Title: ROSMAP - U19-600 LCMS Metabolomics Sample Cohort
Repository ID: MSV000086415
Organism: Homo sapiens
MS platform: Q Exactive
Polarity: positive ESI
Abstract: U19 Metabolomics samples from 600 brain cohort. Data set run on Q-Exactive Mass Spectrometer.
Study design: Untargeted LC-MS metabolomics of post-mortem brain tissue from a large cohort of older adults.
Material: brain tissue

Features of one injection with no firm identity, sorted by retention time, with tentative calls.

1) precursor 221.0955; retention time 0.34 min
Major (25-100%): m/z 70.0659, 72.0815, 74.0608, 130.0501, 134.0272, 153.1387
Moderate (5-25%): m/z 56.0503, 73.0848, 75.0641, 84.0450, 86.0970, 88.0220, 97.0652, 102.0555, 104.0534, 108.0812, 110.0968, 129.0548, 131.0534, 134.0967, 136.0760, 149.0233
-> Tentative composition C8H17N2O3S+.
Candidates for C8H16N2O3S [M+H]+, with the chance of each: Val-Cys, CC(C)C(N)C(=O)NC(CS)C(=O)O: 14%; Alanyl-methionine, CSCCC(NC(=O)C(C)N)C(=O)O: 3%; something else: 83%
Annotated peaks: 56.0503 C3H6N+; 70.0659 C4H8N+; 72.0815 C4H10N+; 74.0608 C3H8NO+; 84.0450 C4H6NO+; 86.0970 C5H12N+; 88.0220 C3H6NS+; 97.0652 C6H9O+; 102.0555 C4H8NO2+; 104.0534 C4H10NS+; 108.0812 C7H10N+; 110.0968 C7H12N+; 129.0548 C6H9O3+ loss of C2H8N2S; 130.0501 C5H8NO3+ loss of C3H9NS; 134.0272 C4H8NO2S+ loss of C4H9NO; 136.0760 C8H10NO+ loss of H7NO2S

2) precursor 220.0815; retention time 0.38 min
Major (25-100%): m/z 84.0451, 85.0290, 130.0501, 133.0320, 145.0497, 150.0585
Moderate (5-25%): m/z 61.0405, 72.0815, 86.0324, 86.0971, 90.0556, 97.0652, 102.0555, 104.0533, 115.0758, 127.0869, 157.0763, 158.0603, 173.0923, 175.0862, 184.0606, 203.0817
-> Ion C8H14NO6+, likely [M+H]+ of C8H13NO6; structure open.
Candidates for C8H13NO6 [M+H]+, with the chance of each: N-lactoylglutamic acid, CC(O)C(=O)NC(CCC(=O)O)C(=O)O: 41%; something else: 59%
Annotated peaks: 72.0815 C4H10N+; 84.0451 C4H6NO+; 85.0290 C4H5O2+; 86.0971 C5H12N+; 90.0556 C3H8NO2+; 97.0652 C6H9O+; 102.0555 C4H8NO2+; 115.0758 C6H11O2+; 130.0501 C5H8NO3+ loss of C3H6O3; 145.0497 C6H9O4+ loss of C2H5NO2; 184.0606 C8H10NO4+ loss of 2 H2O

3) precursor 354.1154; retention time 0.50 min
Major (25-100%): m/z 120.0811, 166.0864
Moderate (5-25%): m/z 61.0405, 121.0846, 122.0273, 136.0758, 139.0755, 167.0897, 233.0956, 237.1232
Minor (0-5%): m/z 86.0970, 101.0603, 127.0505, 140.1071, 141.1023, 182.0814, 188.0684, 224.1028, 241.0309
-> Fragments with one fitting formula: 136.0758 C8H10NO+, 120.0811 C8H10N+. Possible markers: 120.0811 (phenylalanine immonium).

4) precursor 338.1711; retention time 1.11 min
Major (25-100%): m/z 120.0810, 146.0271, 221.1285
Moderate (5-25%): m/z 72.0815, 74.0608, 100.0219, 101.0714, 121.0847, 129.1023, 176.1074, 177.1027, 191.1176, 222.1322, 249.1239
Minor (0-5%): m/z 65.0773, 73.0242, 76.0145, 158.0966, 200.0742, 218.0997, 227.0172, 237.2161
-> [M+H]+ of C16H23N3O5; a weak lead is Thr-Phe-Ala, CC(NC(=O)C(Cc1ccccc1)NC(=O)C(N)C(C)O)C(=O)O or something close to it.
Candidates for C16H23N3O5 [M+H]+, with the chance of each: Thr-Phe-Ala, CC(NC(=O)C(Cc1ccccc1)NC(=O)C(N)C(C)O)C(=O)O: 62%; something else: 38%
Annotated peaks: 72.0815 C4H10N+; 74.0608 C3H8NO+; 101.0714 C4H9N2O+; 120.0810 C8H10N+; 129.1023 C6H13N2O+; 158.0966 C11H12N+; 176.1074 C11H14NO+; 177.1027 C10H13N2O+; 191.1176 C11H15N2O+; 221.1285 C12H17N2O2+; 249.1239 C13H17N2O3+ loss of C3H7NO2

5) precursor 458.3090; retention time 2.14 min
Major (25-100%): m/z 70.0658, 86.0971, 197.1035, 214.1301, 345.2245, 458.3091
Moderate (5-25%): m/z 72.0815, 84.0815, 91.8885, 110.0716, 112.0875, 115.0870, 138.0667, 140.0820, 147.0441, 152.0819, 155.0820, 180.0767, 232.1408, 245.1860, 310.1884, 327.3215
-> Ion C20H40N7O5+, likely [M+H]+ of C20H39N7O5; structure open.
Annotated peaks: 70.0658 C4H8N+; 72.0815 C4H10N+; 84.0815 C5H10N+; 86.0971 C5H12N+; 110.0716 C5H8N3+; 112.0875 C5H10N3+; 115.0870 C5H11N2O+; 138.0667 C6H8N3O+; 140.0820 C6H10N3O+; 147.0441 C9H7O2+; 152.0819 C7H10N3O+; 155.0820 C7H11N2O2+; 180.0767 C8H10N3O2+; 197.1035 C8H13N4O2+; 214.1301 C8H16N5O2+; 232.1408 C8H18N5O3+; 245.1860 C12H25N2O3+; 310.1884 C14H24N5O3+; 345.2245 C14H29N6O4+; 458.3091 C20H40N7O5+ precursor

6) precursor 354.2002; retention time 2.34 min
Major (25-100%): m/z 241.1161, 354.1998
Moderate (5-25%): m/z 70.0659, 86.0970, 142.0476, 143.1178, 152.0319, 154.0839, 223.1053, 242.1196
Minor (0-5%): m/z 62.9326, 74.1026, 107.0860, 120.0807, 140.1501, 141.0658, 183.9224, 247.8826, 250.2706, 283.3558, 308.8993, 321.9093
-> Tentative composition C15H29N3NaO5+.
Candidates for C15H29N3O5 [M+Na]+, with the chance of each: Val-Thr-Ile, CCC(C)C(NC(=O)C(NC(=O)C(N)C(C)C)C(C)O)C(=O)O: 7%; Thr-Val-Leu, CC(C)CC(NC(=O)C(NC(=O)C(N)C(C)O)C(C)C)C(=O)O: 6%; something else: 87%
Annotated peaks: 70.0659 C4H8N+; 86.0970 C5H12N+; 107.0860 C8H11+; 120.0807 C8H10N+; 141.0658 C6H9N2O2+; 142.0476 C4H9NNaO3+; 143.1178 C7H15N2O+; 152.0319 C5H7NNaO3+; 154.0839 C6H13NNaO2+; 223.1053 C9H16N2NaO3+; 241.1161 C9H18N2NaO4+; 354.1998 C15H29N3NaO5+ precursor

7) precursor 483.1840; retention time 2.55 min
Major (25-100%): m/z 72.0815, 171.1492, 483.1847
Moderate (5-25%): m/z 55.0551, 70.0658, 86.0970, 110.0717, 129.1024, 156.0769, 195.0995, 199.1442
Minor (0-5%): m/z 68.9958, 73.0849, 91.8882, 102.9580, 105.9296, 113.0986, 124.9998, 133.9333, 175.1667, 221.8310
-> Composition C21H32NaO11+; not identified further. Another ion of the same compound would help confirm this. Some main peaks are unassigned, so the spectrum may be mixed.

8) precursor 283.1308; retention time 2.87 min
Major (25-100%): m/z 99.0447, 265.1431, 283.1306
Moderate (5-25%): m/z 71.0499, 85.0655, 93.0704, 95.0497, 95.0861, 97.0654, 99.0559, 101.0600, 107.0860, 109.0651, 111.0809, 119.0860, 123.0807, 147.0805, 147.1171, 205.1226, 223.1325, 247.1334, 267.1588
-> Fragments with one fitting formula: 147.1171 C11H15+, 147.0805 C10H11O+, 123.0807 C8H11O+, 119.0860 C9H11+, 111.0809 C7H11O+, 109.0651 C7H9O+, 107.0860 C8H11+, 101.0600 C5H9O2+, 99.0559 C4H7N2O+, 99.0447 C5H7O2+, 97.0654 C6H9O+, 95.0861 C7H11+, 95.0497 C6H7O+, 93.0704 C7H9+, 85.0655 C5H9O+.

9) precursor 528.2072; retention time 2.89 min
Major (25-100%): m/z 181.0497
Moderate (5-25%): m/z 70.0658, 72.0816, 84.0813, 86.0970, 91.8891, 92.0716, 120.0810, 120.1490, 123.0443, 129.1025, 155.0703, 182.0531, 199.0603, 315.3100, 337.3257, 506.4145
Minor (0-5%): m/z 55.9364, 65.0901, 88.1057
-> Ion C24H34NO12+, likely [M+NH4]+ of C24H30O12; structure open. Class: Tannins. This scan alone may not settle the call.
Annotated peaks: 123.0443 C7H7O2+; 155.0703 C8H11O3+; 181.0497 C9H9O4+; 199.0603 C9H11O5+

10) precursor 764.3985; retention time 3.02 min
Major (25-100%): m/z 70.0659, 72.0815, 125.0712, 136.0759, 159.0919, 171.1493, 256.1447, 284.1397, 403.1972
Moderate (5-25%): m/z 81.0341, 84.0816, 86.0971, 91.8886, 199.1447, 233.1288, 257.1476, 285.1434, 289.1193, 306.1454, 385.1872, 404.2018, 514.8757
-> Likely CC(C)C(N)C(=O)NC(C(=O)NC(Cc1ccc(O)cc1)C(=O)N1CCCC1C(=O)NC(Cc1c[nH]c2ccccc12)C(=O)NC(C(=O)O)C(C)O)C(C)C or a close isomer (C39H53N7O9, [M+H]+).
Candidates for C39H53N7O9 [M+H]+, with the chance of each: CC(C)C(N)C(=O)NC(C(=O)NC(Cc1ccc(O)cc1)C(=O)N1CCCC1C(=O)NC(Cc1c[nH]c2ccccc12)C(=O)NC(C(=O)O)C(C)O)C(C)C: 77%; something else: 23%
Annotated peaks: 70.0659 C4H8N+; 72.0815 C4H10N+; 81.0341 C5H5O+; 84.0816 C5H10N+; 86.0971 C5H12N+; 125.0712 C6H9N2O+; 136.0759 C8H10NO+; 159.0919 C10H11N2+; 171.1493 C9H19N2O+; 199.1447 C10H19N2O2+; 233.1288 C13H17N2O2+; 256.1447 C15H18N3O+; 284.1397 C16H18N3O2+; 289.1193 C15H17N2O4+; 306.1454 C15H20N3O4+; 403.1972 C19H31O9+

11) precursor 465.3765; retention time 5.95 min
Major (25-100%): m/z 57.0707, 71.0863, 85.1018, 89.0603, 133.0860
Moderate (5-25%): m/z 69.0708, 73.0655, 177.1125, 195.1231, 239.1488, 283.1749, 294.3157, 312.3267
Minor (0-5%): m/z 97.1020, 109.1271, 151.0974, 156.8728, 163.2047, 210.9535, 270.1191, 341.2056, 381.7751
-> Fragments with one fitting formula: 133.0860 C6H13O3+, 89.0603 C4H9O2+, 85.1018 C6H13+. Possible markers: 133.0860 (polyethylene glycol unit), 89.0603 (polyethylene glycol unit).

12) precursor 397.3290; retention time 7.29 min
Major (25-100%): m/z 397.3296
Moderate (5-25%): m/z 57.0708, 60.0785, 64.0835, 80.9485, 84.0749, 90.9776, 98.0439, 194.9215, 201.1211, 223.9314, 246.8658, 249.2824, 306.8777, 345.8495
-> Composition C22H46NaO4+; not identified further. Another ion of the same compound would help confirm this.
